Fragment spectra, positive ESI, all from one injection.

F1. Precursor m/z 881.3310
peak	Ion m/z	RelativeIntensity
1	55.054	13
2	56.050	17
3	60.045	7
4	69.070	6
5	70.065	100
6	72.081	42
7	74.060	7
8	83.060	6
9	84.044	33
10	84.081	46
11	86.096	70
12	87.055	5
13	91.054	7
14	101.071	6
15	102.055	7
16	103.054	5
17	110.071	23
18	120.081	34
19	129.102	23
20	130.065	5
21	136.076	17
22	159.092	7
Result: By mass alone: 159.092 C10H11N2+, 136.076 C8H10NO+, 130.065 C9H8N+, 110.071 C5H8N3+, 103.054 C8H7+, 102.055 C4H8NO2+, 101.071 C4H9N2O+, 91.054 C7H7+, 87.055 C3H7N2O+, 86.096 C5H12N+, 84.081 C5H10N+, 84.044 C4H6NO+, 83.060 C4H7N2+, 74.060 C3H8NO+, 72.081 C4H10N+, 70.065 C4H8N+, 69.070 C5H9+, 60.045 C2H6NO+, 56.050 C3H6N+, 55.054 C4H7+. Commonly read as 136.076 (tyrosine immonium), 110.071 (histidine immonium), 86.096 (leucine or isoleucine immonium), though other structures fit. Formula: undetermined. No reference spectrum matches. Retention time: 316 s.

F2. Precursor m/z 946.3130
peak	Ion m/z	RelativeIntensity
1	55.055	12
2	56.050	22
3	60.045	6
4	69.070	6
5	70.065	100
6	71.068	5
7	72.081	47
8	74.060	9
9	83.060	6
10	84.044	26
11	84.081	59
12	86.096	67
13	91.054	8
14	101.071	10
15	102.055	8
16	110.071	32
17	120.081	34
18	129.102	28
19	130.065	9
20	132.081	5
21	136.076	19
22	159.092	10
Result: By mass alone: 159.092 C10H11N2+, 136.076 C8H10NO+, 130.065 C9H8N+, 110.071 C5H8N3+, 102.055 C4H8NO2+, 101.071 C4H9N2O+, 91.054 C7H7+, 86.096 C5H12N+, 84.081 C5H10N+, 84.044 C4H6NO+, 83.060 C4H7N2+, 74.060 C3H8NO+, 72.081 C4H10N+, 70.065 C4H8N+, 69.070 C5H9+, 60.045 C2H6NO+, 56.050 C3H6N+, 55.055 C4H7+. Commonly read as 136.076 (tyrosine immonium), 110.071 (histidine immonium), 86.096 (leucine or isoleucine immonium), though other structures fit. Formula: undetermined. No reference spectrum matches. Retention time: 318 s.

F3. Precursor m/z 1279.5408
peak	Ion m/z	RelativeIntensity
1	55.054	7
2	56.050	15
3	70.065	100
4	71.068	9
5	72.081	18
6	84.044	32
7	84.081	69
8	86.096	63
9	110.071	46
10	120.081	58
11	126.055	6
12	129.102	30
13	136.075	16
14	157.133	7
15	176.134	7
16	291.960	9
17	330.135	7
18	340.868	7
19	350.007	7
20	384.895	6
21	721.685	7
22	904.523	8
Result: By mass alone: 157.133 C8H17N2O+, 136.075 C8H10NO+, 126.055 C6H8NO2+, 110.071 C5H8N3+, 86.096 C5H12N+, 84.081 C5H10N+, 84.044 C4H6NO+, 72.081 C4H10N+, 70.065 C4H8N+, 56.050 C3H6N+, 55.054 C4H7+. Commonly read as 136.075 (tyrosine immonium), 110.071 (histidine immonium), 86.096 (leucine or isoleucine immonium), though other structures fit. Formula: undetermined. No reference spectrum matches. Retention time: 317 s.

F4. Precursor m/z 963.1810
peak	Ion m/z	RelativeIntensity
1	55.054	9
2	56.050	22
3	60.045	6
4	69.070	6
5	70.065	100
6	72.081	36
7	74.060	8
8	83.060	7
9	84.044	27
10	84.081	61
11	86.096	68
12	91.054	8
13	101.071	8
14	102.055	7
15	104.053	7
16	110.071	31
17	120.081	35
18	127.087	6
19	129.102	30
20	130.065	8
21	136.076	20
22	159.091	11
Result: By mass alone: 159.091 C10H11N2+, 136.076 C8H10NO+, 130.065 C9H8N+, 127.087 C6H11N2O+, 110.071 C5H8N3+, 102.055 C4H8NO2+, 101.071 C4H9N2O+, 91.054 C7H7+, 86.096 C5H12N+, 84.081 C5H10N+, 84.044 C4H6NO+, 83.060 C4H7N2+, 74.060 C3H8NO+, 72.081 C4H10N+, 70.065 C4H8N+, 69.070 C5H9+, 60.045 C2H6NO+, 56.050 C3H6N+, 55.054 C4H7+. Commonly read as 136.076 (tyrosine immonium), 110.071 (histidine immonium), 86.096 (leucine or isoleucine immonium), though other structures fit. Formula: undetermined. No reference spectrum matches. Retention time: 319 s.

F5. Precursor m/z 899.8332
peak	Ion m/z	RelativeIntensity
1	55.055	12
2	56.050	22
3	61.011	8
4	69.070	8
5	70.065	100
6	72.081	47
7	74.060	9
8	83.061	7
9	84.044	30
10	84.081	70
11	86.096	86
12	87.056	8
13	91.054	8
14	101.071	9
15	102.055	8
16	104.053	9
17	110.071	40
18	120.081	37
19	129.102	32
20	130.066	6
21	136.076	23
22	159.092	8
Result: By mass alone: 159.092 C10H11N2+, 136.076 C8H10NO+, 130.066 C9H8N+, 110.071 C5H8N3+, 102.055 C4H8NO2+, 101.071 C4H9N2O+, 91.054 C7H7+, 87.056 C3H7N2O+, 86.096 C5H12N+, 84.081 C5H10N+, 84.044 C4H6NO+, 83.061 C4H7N2+, 74.060 C3H8NO+, 72.081 C4H10N+, 70.065 C4H8N+, 69.070 C5H9+, 56.050 C3H6N+, 55.055 C4H7+. Commonly read as 136.076 (tyrosine immonium), 110.071 (histidine immonium), 86.096 (leucine or isoleucine immonium), though other structures fit. Formula: undetermined. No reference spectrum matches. Retention time: 317 s.

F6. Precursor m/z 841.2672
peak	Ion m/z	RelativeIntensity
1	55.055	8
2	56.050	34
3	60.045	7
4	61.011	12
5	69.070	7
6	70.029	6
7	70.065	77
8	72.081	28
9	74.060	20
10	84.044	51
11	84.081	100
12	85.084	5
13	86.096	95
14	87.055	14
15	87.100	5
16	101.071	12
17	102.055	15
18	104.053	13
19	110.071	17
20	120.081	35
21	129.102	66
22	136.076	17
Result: By mass alone: 136.076 C8H10NO+, 110.071 C5H8N3+, 102.055 C4H8NO2+, 101.071 C4H9N2O+, 87.055 C3H7N2O+, 86.096 C5H12N+, 84.081 C5H10N+, 84.044 C4H6NO+, 74.060 C3H8NO+, 72.081 C4H10N+, 70.065 C4H8N+, 70.029 C3H4NO+, 69.070 C5H9+, 60.045 C2H6NO+, 56.050 C3H6N+, 55.055 C4H7+. Commonly read as 136.076 (tyrosine immonium), 110.071 (histidine immonium), 86.096 (leucine or isoleucine immonium), though other structures fit. Formula: undetermined. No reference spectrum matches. Retention time: 319 s.

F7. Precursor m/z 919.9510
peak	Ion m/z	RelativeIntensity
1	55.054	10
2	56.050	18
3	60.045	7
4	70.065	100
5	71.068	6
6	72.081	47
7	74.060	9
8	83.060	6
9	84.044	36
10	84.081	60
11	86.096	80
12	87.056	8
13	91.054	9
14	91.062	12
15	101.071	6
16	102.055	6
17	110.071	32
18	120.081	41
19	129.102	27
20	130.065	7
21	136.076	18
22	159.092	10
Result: By mass alone: 159.092 C10H11N2+, 136.076 C8H10NO+, 130.065 C9H8N+, 110.071 C5H8N3+, 102.055 C4H8NO2+, 101.071 C4H9N2O+, 91.054 C7H7+, 87.056 C3H7N2O+, 86.096 C5H12N+, 84.081 C5H10N+, 84.044 C4H6NO+, 83.060 C4H7N2+, 74.060 C3H8NO+, 72.081 C4H10N+, 70.065 C4H8N+, 60.045 C2H6NO+, 56.050 C3H6N+, 55.054 C4H7+. Commonly read as 136.076 (tyrosine immonium), 110.071 (histidine immonium), 86.096 (leucine or isoleucine immonium), though other structures fit. Formula: undetermined. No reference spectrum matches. Retention time: 315 s.

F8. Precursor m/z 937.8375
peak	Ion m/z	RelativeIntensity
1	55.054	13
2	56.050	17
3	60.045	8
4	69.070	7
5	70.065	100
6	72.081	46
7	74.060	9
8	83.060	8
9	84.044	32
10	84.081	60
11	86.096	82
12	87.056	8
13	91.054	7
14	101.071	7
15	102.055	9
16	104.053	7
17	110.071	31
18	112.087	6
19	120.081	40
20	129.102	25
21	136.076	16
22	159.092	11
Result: By mass alone: 159.092 C10H11N2+, 136.076 C8H10NO+, 112.087 C5H10N3+, 110.071 C5H8N3+, 102.055 C4H8NO2+, 101.071 C4H9N2O+, 91.054 C7H7+, 87.056 C3H7N2O+, 86.096 C5H12N+, 84.081 C5H10N+, 84.044 C4H6NO+, 83.060 C4H7N2+, 74.060 C3H8NO+, 72.081 C4H10N+, 70.065 C4H8N+, 69.070 C5H9+, 60.045 C2H6NO+, 56.050 C3H6N+, 55.054 C4H7+. Commonly read as 136.076 (tyrosine immonium), 110.071 (histidine immonium), 86.096 (leucine or isoleucine immonium), though other structures fit. Formula: undetermined. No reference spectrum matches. Retention time: 316 s.

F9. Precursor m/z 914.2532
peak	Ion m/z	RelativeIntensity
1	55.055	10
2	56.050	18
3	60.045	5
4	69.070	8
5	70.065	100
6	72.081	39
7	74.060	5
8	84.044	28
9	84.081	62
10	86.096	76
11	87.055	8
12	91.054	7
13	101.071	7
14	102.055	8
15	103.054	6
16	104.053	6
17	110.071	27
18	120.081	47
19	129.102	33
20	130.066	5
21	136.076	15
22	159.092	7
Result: By mass alone: 159.092 C10H11N2+, 136.076 C8H10NO+, 130.066 C9H8N+, 110.071 C5H8N3+, 103.054 C8H7+, 102.055 C4H8NO2+, 101.071 C4H9N2O+, 91.054 C7H7+, 87.055 C3H7N2O+, 86.096 C5H12N+, 84.081 C5H10N+, 84.044 C4H6NO+, 74.060 C3H8NO+, 72.081 C4H10N+, 70.065 C4H8N+, 69.070 C5H9+, 60.045 C2H6NO+, 56.050 C3H6N+, 55.055 C4H7+. Commonly read as 110.071 (histidine immonium), 86.096 (leucine or isoleucine immonium), 84.081 (lysine or pipecolate immonium), though other structures fit. Formula: undetermined. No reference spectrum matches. Retention time: 316 s.

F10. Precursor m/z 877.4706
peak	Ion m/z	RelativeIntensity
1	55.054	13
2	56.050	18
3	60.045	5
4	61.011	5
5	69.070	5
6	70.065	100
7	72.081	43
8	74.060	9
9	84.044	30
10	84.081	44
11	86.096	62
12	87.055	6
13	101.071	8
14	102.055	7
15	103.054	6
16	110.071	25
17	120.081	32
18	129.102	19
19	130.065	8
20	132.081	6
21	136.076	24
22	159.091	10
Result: By mass alone: 159.091 C10H11N2+, 136.076 C8H10NO+, 132.081 C9H10N+, 130.065 C9H8N+, 110.071 C5H8N3+, 103.054 C8H7+, 102.055 C4H8NO2+, 101.071 C4H9N2O+, 87.055 C3H7N2O+, 86.096 C5H12N+, 84.081 C5H10N+, 84.044 C4H6NO+, 74.060 C3H8NO+, 72.081 C4H10N+, 70.065 C4H8N+, 60.045 C2H6NO+, 56.050 C3H6N+, 55.054 C4H7+. Commonly read as 136.076 (tyrosine immonium), 110.071 (histidine immonium), 86.096 (leucine or isoleucine immonium), though other structures fit. Formula: undetermined. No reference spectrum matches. Retention time: 318 s.

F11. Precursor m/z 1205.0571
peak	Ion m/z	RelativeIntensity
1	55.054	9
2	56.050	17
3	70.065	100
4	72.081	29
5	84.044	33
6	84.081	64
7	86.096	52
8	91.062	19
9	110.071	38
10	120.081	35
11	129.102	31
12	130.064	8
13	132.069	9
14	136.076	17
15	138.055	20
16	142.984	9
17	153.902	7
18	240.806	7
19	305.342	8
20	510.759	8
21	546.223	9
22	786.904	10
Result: By mass alone: 138.055 C7H8NO2+, 136.076 C8H10NO+, 110.071 C5H8N3+, 86.096 C5H12N+, 84.081 C5H10N+, 84.044 C4H6NO+, 72.081 C4H10N+, 70.065 C4H8N+, 56.050 C3H6N+, 55.054 C4H7+. Commonly read as 136.076 (tyrosine immonium), 110.071 (histidine immonium), 86.096 (leucine or isoleucine immonium), though other structures fit. Formula: undetermined. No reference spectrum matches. Retention time: 319 s.

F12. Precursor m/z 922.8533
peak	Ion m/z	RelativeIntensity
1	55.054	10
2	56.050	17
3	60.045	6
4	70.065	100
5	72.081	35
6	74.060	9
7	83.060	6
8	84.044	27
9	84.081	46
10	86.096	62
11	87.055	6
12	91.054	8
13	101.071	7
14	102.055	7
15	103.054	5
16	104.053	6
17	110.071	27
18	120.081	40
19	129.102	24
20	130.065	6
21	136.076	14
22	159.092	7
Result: By mass alone: 159.092 C10H11N2+, 136.076 C8H10NO+, 130.065 C9H8N+, 110.071 C5H8N3+, 102.055 C4H8NO2+, 101.071 C4H9N2O+, 91.054 C7H7+, 87.055 C3H7N2O+, 86.096 C5H12N+, 84.081 C5H10N+, 84.044 C4H6NO+, 83.060 C4H7N2+, 74.060 C3H8NO+, 72.081 C4H10N+, 70.065 C4H8N+, 60.045 C2H6NO+, 56.050 C3H6N+, 55.054 C4H7+. Commonly read as 110.071 (histidine immonium), 86.096 (leucine or isoleucine immonium), 84.081 (lysine or pipecolate immonium), though other structures fit. Formula: undetermined. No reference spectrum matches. Retention time: 318 s.

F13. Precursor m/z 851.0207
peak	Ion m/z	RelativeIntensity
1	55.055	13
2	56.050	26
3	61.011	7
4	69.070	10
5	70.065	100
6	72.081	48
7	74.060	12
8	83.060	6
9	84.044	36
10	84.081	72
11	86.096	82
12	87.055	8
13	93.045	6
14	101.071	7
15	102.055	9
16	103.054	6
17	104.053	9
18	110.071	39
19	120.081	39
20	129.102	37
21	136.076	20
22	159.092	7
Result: By mass alone: 159.092 C10H11N2+, 136.076 C8H10NO+, 110.071 C5H8N3+, 103.054 C8H7+, 102.055 C4H8NO2+, 101.071 C4H9N2O+, 93.045 C5H5N2+, 87.055 C3H7N2O+, 86.096 C5H12N+, 84.081 C5H10N+, 84.044 C4H6NO+, 83.060 C4H7N2+, 74.060 C3H8NO+, 72.081 C4H10N+, 70.065 C4H8N+, 69.070 C5H9+, 56.050 C3H6N+, 55.055 C4H7+. Commonly read as 136.076 (tyrosine immonium), 110.071 (histidine immonium), 86.096 (leucine or isoleucine immonium), though other structures fit. Formula: undetermined. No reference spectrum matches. Retention time: 317 s.

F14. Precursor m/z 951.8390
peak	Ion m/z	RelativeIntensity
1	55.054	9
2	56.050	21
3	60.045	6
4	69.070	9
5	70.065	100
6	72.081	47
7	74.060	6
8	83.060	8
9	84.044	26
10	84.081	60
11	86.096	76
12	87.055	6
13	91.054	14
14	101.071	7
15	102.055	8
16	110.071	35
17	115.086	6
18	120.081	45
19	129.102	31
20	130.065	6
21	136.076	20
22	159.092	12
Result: By mass alone: 159.092 C10H11N2+, 136.076 C8H10NO+, 130.065 C9H8N+, 115.086 C5H11N2O+, 110.071 C5H8N3+, 102.055 C4H8NO2+, 101.071 C4H9N2O+, 91.054 C7H7+, 87.055 C3H7N2O+, 86.096 C5H12N+, 84.081 C5H10N+, 84.044 C4H6NO+, 83.060 C4H7N2+, 74.060 C3H8NO+, 72.081 C4H10N+, 70.065 C4H8N+, 69.070 C5H9+, 60.045 C2H6NO+, 56.050 C3H6N+, 55.054 C4H7+. Commonly read as 136.076 (tyrosine immonium), 110.071 (histidine immonium), 86.096 (leucine or isoleucine immonium), though other structures fit. Formula: undetermined. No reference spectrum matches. Retention time: 316 s.

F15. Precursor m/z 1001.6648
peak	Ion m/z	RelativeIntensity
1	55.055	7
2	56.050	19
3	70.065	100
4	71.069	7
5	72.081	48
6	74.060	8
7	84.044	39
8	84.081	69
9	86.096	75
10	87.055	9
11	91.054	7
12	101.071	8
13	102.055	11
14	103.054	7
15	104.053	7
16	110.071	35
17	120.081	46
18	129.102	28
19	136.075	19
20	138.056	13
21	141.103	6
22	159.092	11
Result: By mass alone: 159.092 C10H11N2+, 141.103 C7H13N2O+, 138.056 C7H8NO2+, 136.075 C8H10NO+, 110.071 C5H8N3+, 103.054 C8H7+, 102.055 C4H8NO2+, 101.071 C4H9N2O+, 91.054 C7H7+, 87.055 C3H7N2O+, 86.096 C5H12N+, 84.081 C5H10N+, 84.044 C4H6NO+, 74.060 C3H8NO+, 72.081 C4H10N+, 70.065 C4H8N+, 56.050 C3H6N+, 55.055 C4H7+. Commonly read as 136.075 (tyrosine immonium), 110.071 (histidine immonium), 86.096 (leucine or isoleucine immonium), though other structures fit. Formula: undetermined. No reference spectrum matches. Retention time: 316 s.

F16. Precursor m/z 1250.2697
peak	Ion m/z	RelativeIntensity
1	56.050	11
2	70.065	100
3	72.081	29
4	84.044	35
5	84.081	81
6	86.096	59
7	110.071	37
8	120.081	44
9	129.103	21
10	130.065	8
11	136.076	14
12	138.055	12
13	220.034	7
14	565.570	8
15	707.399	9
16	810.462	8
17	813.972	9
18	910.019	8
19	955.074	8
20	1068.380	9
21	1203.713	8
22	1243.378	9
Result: By mass alone: 138.055 C7H8NO2+, 136.076 C8H10NO+, 130.065 C9H8N+, 110.071 C5H8N3+, 86.096 C5H12N+, 84.081 C5H10N+, 84.044 C4H6NO+, 72.081 C4H10N+, 70.065 C4H8N+, 56.050 C3H6N+. Commonly read as 110.071 (histidine immonium), 86.096 (leucine or isoleucine immonium), 84.081 (lysine or pipecolate immonium), though other structures fit. Formula: undetermined. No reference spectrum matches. Retention time: 315 s.

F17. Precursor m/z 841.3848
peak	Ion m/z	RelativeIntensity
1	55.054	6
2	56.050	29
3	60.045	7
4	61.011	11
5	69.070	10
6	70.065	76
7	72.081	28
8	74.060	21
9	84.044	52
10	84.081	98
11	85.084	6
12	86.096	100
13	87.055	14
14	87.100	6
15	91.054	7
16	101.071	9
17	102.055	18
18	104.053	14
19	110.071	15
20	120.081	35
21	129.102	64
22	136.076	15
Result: By mass alone: 136.076 C8H10NO+, 110.071 C5H8N3+, 102.055 C4H8NO2+, 101.071 C4H9N2O+, 91.054 C7H7+, 87.055 C3H7N2O+, 86.096 C5H12N+, 84.081 C5H10N+, 84.044 C4H6NO+, 74.060 C3H8NO+, 72.081 C4H10N+, 70.065 C4H8N+, 69.070 C5H9+, 60.045 C2H6NO+, 56.050 C3H6N+, 55.054 C4H7+. Commonly read as 110.071 (histidine immonium), 86.096 (leucine or isoleucine immonium), 84.081 (lysine or pipecolate immonium), though other structures fit. Formula: undetermined. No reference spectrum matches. Retention time: 318 s.

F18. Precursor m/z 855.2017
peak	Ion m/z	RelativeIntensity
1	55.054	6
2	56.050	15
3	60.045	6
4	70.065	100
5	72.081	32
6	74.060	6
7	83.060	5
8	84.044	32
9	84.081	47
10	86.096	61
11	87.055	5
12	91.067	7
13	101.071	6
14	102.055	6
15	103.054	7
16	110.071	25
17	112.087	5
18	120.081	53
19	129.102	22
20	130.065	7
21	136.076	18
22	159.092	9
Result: By mass alone: 159.092 C10H11N2+, 136.076 C8H10NO+, 130.065 C9H8N+, 112.087 C5H10N3+, 110.071 C5H8N3+, 103.054 C8H7+, 102.055 C4H8NO2+, 101.071 C4H9N2O+, 87.055 C3H7N2O+, 86.096 C5H12N+, 84.081 C5H10N+, 84.044 C4H6NO+, 83.060 C4H7N2+, 74.060 C3H8NO+, 72.081 C4H10N+, 70.065 C4H8N+, 60.045 C2H6NO+, 56.050 C3H6N+, 55.054 C4H7+. Commonly read as 136.076 (tyrosine immonium), 110.071 (histidine immonium), 86.096 (leucine or isoleucine immonium), though other structures fit. Formula: undetermined. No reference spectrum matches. Retention time: 315 s.

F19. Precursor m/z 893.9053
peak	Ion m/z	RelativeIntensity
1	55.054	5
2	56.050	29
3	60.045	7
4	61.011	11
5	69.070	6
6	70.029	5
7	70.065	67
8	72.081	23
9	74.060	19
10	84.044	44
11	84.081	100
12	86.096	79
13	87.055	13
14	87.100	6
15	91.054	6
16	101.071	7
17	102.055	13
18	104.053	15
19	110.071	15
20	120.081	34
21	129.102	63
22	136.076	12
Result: By mass alone: 136.076 C8H10NO+, 110.071 C5H8N3+, 102.055 C4H8NO2+, 101.071 C4H9N2O+, 91.054 C7H7+, 87.055 C3H7N2O+, 86.096 C5H12N+, 84.081 C5H10N+, 84.044 C4H6NO+, 74.060 C3H8NO+, 72.081 C4H10N+, 70.065 C4H8N+, 70.029 C3H4NO+, 69.070 C5H9+, 60.045 C2H6NO+, 56.050 C3H6N+, 55.054 C4H7+. Commonly read as 110.071 (histidine immonium), 86.096 (leucine or isoleucine immonium), 84.081 (lysine or pipecolate immonium), though other structures fit. Formula: undetermined. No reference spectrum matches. Retention time: 319 s.

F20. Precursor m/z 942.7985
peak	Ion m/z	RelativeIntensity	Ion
1	55.054	10	C4H7+
2	56.050	15	C3H6N+
3	60.045	5	C2H6NO+
4	70.065	100	C4H8N+
5	71.069	5
6	72.081	36	C4H10N+
7	83.060	5	C4H7N2+
8	84.044	31	C4H6NO+
9	84.081	51	C5H10N+
10	86.096	62	C5H12N+
11	88.039	5	C3H6NO2+
12	91.054	9	C7H7+
13	101.071	7	C4H9N2O+
14	102.055	5	C4H8NO2+
15	103.054	6	C8H7+
16	104.053	5
17	110.071	26	C5H8N3+
18	120.081	35
19	129.102	21
20	130.065	5	C9H8N+
21	136.076	17	C8H10NO+
22	159.092	11	C10H11N2+
Result: Best ion formula, uncertain: C56H104N5O6+. This ion alone may not settle the call. Confidence 0.52. Retention time: 319 s.

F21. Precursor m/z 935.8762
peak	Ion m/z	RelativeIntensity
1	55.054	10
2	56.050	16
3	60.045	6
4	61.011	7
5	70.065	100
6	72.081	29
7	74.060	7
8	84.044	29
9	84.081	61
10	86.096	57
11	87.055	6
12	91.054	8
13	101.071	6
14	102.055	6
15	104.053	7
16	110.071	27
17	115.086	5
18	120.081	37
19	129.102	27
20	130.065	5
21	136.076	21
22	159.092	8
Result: By mass alone: 159.092 C10H11N2+, 136.076 C8H10NO+, 130.065 C9H8N+, 115.086 C5H11N2O+, 110.071 C5H8N3+, 102.055 C4H8NO2+, 101.071 C4H9N2O+, 91.054 C7H7+, 87.055 C3H7N2O+, 86.096 C5H12N+, 84.081 C5H10N+, 84.044 C4H6NO+, 74.060 C3H8NO+, 72.081 C4H10N+, 70.065 C4H8N+, 60.045 C2H6NO+, 56.050 C3H6N+, 55.054 C4H7+. Commonly read as 136.076 (tyrosine immonium), 110.071 (histidine immonium), 86.096 (leucine or isoleucine immonium), though other structures fit. Formula: undetermined. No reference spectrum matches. Retention time: 319 s.

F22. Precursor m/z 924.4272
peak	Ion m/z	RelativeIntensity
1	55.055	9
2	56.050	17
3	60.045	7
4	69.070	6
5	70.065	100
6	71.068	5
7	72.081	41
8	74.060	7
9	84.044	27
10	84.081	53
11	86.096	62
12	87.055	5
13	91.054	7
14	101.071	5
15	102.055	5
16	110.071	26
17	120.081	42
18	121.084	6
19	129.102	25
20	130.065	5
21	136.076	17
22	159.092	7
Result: By mass alone: 159.092 C10H11N2+, 136.076 C8H10NO+, 110.071 C5H8N3+, 102.055 C4H8NO2+, 91.054 C7H7+, 87.055 C3H7N2O+, 86.096 C5H12N+, 84.081 C5H10N+, 84.044 C4H6NO+, 74.060 C3H8NO+, 72.081 C4H10N+, 70.065 C4H8N+, 69.070 C5H9+, 60.045 C2H6NO+, 56.050 C3H6N+, 55.055 C4H7+. Commonly read as 136.076 (tyrosine immonium), 110.071 (histidine immonium), 86.096 (leucine or isoleucine immonium), though other structures fit. Formula: undetermined. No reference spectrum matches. Retention time: 315 s.

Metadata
Organism or sample type: Mus musculus
Mass spectrometer: Q Exactive
Preparation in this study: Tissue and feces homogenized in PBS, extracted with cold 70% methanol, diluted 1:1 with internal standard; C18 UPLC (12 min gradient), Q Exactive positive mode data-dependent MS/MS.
Extract: 70% methanol
Material: liver
Project: BAAT knockout mouse metabolome
MassIVE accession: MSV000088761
